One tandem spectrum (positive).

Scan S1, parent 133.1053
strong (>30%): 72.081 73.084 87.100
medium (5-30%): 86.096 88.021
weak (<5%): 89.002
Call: Precursor loses CH2O2 to 87.100, C2H4O2 to 73.084. Composition C6H14NO2+; not identified further. What was isolated is the M+1 isotope of that ion. RT 75 s.

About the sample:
Species: Mus musculus
Mass spectrometer: Q Exactive
Preparation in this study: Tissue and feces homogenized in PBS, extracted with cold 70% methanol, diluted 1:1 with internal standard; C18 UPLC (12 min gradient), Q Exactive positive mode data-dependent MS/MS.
Material: jejunum
Extract: 70% methanol
Genotype: Baat knockout
Data set: BAAT knockout mouse metabolome
Keywords: Mouse, bile acid, BAAT
